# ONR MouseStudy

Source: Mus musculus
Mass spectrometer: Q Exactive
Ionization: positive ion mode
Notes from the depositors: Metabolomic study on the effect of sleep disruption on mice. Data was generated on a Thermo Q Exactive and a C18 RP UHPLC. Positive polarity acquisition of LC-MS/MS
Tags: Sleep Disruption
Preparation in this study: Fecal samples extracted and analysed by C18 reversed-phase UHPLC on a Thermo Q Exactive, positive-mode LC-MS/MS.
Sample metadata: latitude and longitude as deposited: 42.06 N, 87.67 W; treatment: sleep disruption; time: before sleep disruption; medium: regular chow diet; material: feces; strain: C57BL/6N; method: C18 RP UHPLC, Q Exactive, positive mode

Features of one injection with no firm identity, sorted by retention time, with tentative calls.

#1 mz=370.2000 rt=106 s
70.065|9 [C4H8N+]
72.081|5 [C4H10N+]
83.060|3 [C4H7N2+]
84.081|9 [C5H10N+]
86.097|6 [C5H12N+]
95.060|8 [C5H7N2+]
110.071|30 [C5H8N3+]
122.071|3 [C6H8N3+]
129.102|2 [C6H13N2O+]
156.077|4 [C6H10N3O2+]
215.140|3 [C10H19N2O3+ (loss of C7H9NO3)]
299.117|3
306.180|3 [C16H24N3O3+ (loss of CH2O2 + H2O)]
309.180|3 [C16H25N2O4+ (loss of CH3NO2)]
324.191|54 [C16H26N3O4+ (loss of CH2O2)]
325.197|11
326.207|3 [C16H28N3O4+ (loss of CO2)]
370.197|100 [precursor]
Result: Likely formula C17H27N3O6 ([M+H]+, ion C17H28N3O6+). Class: Carboxylic acids and derivatives.
Possible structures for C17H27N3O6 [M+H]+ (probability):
  O=C(O)CCCCCCCCC(O)C(=O)NC(Cc1cnc[nH]1)C(=O)O (in silico) 9%
  O=C(O)CCCCCCCC(O)CC(=O)NC(Cc1cnc[nH]1)C(=O)O (in silico) 5%
  other 86%

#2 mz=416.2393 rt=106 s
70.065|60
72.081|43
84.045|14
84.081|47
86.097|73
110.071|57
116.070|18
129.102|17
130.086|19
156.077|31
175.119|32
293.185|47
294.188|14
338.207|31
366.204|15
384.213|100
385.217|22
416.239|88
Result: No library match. Candidate ion formulas, none certain: C19H34N3O7+ 0.51. Top candidate: [M+H]+ of C19H33N3O7. If C19H34N3O7+: assigned ions: 384.213 C18H30N3O6+, 366.204 C18H28N3O5+, 338.207 C17H28N3O4+, 293.185 C16H25N2O3+, 156.077 C6H10N3O2+, 130.086 C6H12NO2+, 129.102 C6H13N2O+, 116.070 C5H10NO2+, 110.071 C5H8N3+, 86.097 C5H12N+, 84.081 C5H10N+, 84.045 C4H6NO+, 72.081 C4H10N+, 70.065 C4H8N+. Mass differences fit CH4O to 384.213.

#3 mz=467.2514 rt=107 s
70.065|4 [C4H8N+]
72.081|7 [C4H10N+]
84.081|7 [C5H10N+]
86.096|9 [C5H12N+]
110.072|3 [C5H8N3+]
118.086|2 [C5H12NO2+]
130.086|3 [C6H12NO2+]
136.076|2 [C8H10NO+]
191.118|6 [C11H15N2O+]
201.123|3 [C9H17N2O3+]
296.160|3 [C14H22N3O4+ (loss of C8H13NO3)]
318.217|6 [C18H28N3O2+ (loss of C4H7NO5)]
320.197|2 [C17H26N3O3+ (loss of C5H9NO4)]
362.207|18 [C19H28N3O4+ (loss of C3H7NO3)]
363.211|4
423.260|3 [C21H35N4O5+ (loss of CO2)]
425.240|7 [C20H33N4O6+ (loss of C2H2O)]
467.250|100 [precursor]
Result: Ion formula probably C22H35N4O7+.

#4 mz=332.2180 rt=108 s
70.065|7 [C4H8N+]
72.081|17 [C4H10N+]
74.060|9 [C3H8NO+]
84.045|5 [C4H6NO+]
84.081|8 [C5H10N+]
86.096|14 [C5H12N+]
101.071|16 [C4H9N2O+]
120.081|4 [C8H10N+]
128.107|7 [C7H14NO+]
129.102|7 [C6H13N2O+]
132.044|5 [C8H6NO+]
133.048|5
173.128|100 [C8H17N2O2+ (loss of C7H13NO3)]
174.132|9
187.144|16 [C9H19N2O2+ (loss of C6H11NO3)]
201.123|27 [C9H17N2O3+ (loss of C6H13NO2)]
215.139|5 [C10H19N2O3+ (loss of C5H11NO2)]
245.112|3
Result: Likely formula C15H29N3O5 ([M+H]+, ion C15H30N3O5+).
Possible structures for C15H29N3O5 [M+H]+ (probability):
  Thr-Val-Leu, CC(C)CC(NC(=O)C(NC(=O)C(N)C(C)O)C(C)C)C(=O)O 20%
  Thr-Val-Ile, CCC(C)C(NC(=O)C(NC(=O)C(N)C(C)O)C(C)C)C(=O)O 14%
  other 66%

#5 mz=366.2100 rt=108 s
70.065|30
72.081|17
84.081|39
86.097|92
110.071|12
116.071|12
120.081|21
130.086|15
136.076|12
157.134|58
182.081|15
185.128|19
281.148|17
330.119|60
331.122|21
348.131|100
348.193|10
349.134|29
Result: Ion formula C14H33NNaO8+; adduct and structure open. Another ion of the same compound would help confirm this.

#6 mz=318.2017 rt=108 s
60.045|7 [C2H6NO+]
70.065|5 [C4H8N+]
72.081|23 [C4H10N+]
84.081|12 [C5H10N+]
86.097|20 [C5H12N+]
87.055|10 [C3H7N2O+]
102.091|4 [C5H12NO+]
110.071|4
114.091|7 [C6H12NO+]
129.102|4 [C6H13N2O+ (loss of C8H15NO4)]
130.086|4 [C6H12NO2+ (loss of C8H16N2O3)]
132.102|5 [C6H14NO2+ (loss of C8H14N2O3)]
159.113|100 [C7H15N2O2+ (loss of C7H13NO3)]
160.117|9
173.129|26 [C8H17N2O2+ (loss of C6H11NO3)]
187.108|24 [C8H15N2O3+ (loss of C6H13NO2)]
201.123|6 [C9H17N2O3+ (loss of C5H11NO2)]
300.123|9
Result: Tentatively Ser-Val-Leu, CC(C)CC(NC(=O)C(NC(=O)C(N)CO)C(C)C)C(=O)O or a related isomer (C14H27N3O5, [M+H]+). Class: Carboxylic acids and derivatives.
Possible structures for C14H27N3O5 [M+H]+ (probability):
  Ser-Val-Ile, CCC(C)C(NC(=O)C(NC(=O)C(N)CO)C(C)C)C(=O)O 20%
  Ser-Val-Leu, CC(C)CC(NC(=O)C(NC(=O)C(N)CO)C(C)C)C(=O)O 15%
  Ser-Leu-Val, CC(C)CC(NC(=O)C(N)CO)C(=O)NC(C(=O)O)C(C)C 7%
  other 58%

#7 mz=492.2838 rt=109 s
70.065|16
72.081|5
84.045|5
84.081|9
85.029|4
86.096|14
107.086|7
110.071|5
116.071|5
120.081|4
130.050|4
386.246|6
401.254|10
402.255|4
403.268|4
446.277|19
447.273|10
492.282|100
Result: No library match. No formula scored well. Mass differences fit CH2O2 to 446.277. Fragments with one fitting formula: 130.050 C5H8NO3+, 120.081 C8H10N+, 116.071 C5H10NO2+, 107.086 C8H11+, 86.096 C5H12N+, 85.029 C4H5O2+, 84.081 C5H10N+, 84.045 C4H6NO+, 72.081 C4H10N+, 70.065 C4H8N+.

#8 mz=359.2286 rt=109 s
69.070|4
70.065|3
72.081|5 [C4H10N+]
84.044|3
84.081|4 [C5H10N+]
86.096|100 [C5H12N+]
87.100|6
118.086|4 [C5H12NO2+]
131.118|20 [C6H15N2O+]
183.113|8 [C9H15N2O2+ (loss of C7H16N2O3)]
208.097|4
225.123|9 [C11H17N2O3+ (loss of C5H14N2O2)]
228.134|18 [C10H18N3O3+ (loss of C6H13NO2)]
229.118|10 [C10H17N2O4+ (loss of C6H14N2O)]
242.150|24 [C11H20N3O3+ (loss of C5H11NO2)]
243.153|3
246.145|5 [C10H20N3O4+ (loss of C6H11NO)]
Result: Tentatively Ile-Gln-Val, CCC(C)C(N)C(=O)NC(CCC(N)=O)C(=O)NC(C(=O)O)C(C)C or a related isomer (C16H30N4O5, [M+H]+). Class: Carboxylic acids and derivatives.
Possible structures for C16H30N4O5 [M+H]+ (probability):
  Ile-Gln-Val, CCC(C)C(N)C(=O)NC(CCC(N)=O)C(=O)NC(C(=O)O)C(C)C 38%
  Leu-Gln-Val, CC(C)CC(N)C(=O)NC(CCC(N)=O)C(=O)NC(C(=O)O)C(C)C 11%
  other 51%

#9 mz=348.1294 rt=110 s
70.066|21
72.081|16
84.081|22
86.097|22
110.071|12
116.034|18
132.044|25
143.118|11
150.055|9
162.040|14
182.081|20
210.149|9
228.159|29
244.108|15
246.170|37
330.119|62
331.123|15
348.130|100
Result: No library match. Candidate ion formulas, none certain: C15H26NO4S2+ 0.23. Mass differences fit H2O to 330.119. Fragments with one fitting formula: 116.034 C4H6NO3+, 86.097 C5H12N+, 84.081 C5H10N+, 72.081 C4H10N+, 70.066 C4H8N+.

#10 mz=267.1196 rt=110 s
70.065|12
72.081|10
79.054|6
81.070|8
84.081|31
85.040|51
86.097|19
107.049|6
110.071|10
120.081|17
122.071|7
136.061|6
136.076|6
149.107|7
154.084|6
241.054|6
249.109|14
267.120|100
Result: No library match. Candidate ion formulas, none certain: C10H15N6O3+ 0.84. Top candidate: [M+H]+ of C10H14N6O3. If C10H15N6O3+: main product ions: 249.109 C10H13N6O2+, 136.061 C5H6N5+, 122.071 C6H8N3+, 110.071 C5H8N3+, 86.097 C5H12N+, 85.040 C3H5N2O+, 84.081 C5H10N+, 81.070 C6H9+, 79.054 C6H7+, 72.081 C4H10N+, 70.065 C4H8N+. Mass differences fit H2O to 249.109.

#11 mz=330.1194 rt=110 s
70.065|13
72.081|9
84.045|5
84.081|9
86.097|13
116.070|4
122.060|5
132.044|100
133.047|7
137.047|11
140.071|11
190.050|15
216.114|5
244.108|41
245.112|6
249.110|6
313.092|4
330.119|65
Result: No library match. No formula scored well. Fragments with one fitting formula: 86.097 C5H12N+, 84.081 C5H10N+, 72.081 C4H10N+, 70.065 C4H8N+.

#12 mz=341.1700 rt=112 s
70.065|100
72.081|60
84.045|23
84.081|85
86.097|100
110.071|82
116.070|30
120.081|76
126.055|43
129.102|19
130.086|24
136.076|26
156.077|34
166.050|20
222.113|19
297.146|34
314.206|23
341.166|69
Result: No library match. No formula scored well. Fragments with one fitting formula: 120.081 C8H10N+, 116.070 C5H10NO2+, 86.097 C5H12N+, 84.081 C5H10N+, 84.045 C4H6NO+, 72.081 C4H10N+, 70.065 C4H8N+.

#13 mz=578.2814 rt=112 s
70.066|25 [C4H8N+]
72.081|12 [C4H10N+]
84.081|14 [C5H10N+]
86.096|18 [C5H12N+]
110.071|13 [C5H8N3+]
130.086|4 [C6H12NO2+]
138.053|12 [C5H9NNaO2+]
235.106|11 [C10H16N2NaO3+]
237.120|4
239.099|4
267.095|9 [C10H16N2NaO5+]
294.139|9
334.173|6
338.168|15
437.202|5
481.230|24
560.262|4
578.279|100 [precursor]
Result: Likely formula C25H41N5O9 ([M+Na]+, ion C25H41N5NaO9+).

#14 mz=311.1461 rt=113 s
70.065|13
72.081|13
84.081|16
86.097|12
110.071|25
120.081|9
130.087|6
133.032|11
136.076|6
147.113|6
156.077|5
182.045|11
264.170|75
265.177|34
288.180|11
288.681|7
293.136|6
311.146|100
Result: Ion formula probably C12H19N6O4+. This spectrum alone may not be enough to confirm it.

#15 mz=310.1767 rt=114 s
70.065|11 [C4H8N+]
72.081|8 [C4H10N+]
84.081|15 [C5H10N+]
86.097|11 [C5H12N+]
95.061|6 [C5H7N2+]
110.071|19 [C5H8N3+]
116.071|5 [C5H10NO2+ (loss of C10H14N2O2)]
120.081|6 [C8H10N+ (loss of C7H14N2O4)]
130.086|5 [C6H12NO2+ (loss of C9H12N2O2)]
136.039|7 [C7H6NO2+ (loss of C8H18N2O2)]
211.133|5 [C12H19O3+ (loss of C3H5N3O)]
249.162|6
264.170|100 [C14H22N3O2+ (loss of CH2O2)]
265.176|28
288.181|10
292.120|4
293.134|6
310.175|70 [precursor]
Result: Ion formula probably C15H24N3O4+. This spectrum alone may not be enough to confirm it.
Possible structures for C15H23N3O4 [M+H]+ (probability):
  Pro-Pro-Pro, O=C(O)C1CCCN1C(=O)C1CCCN1C(=O)C1CCCN1 41%
  other 59%
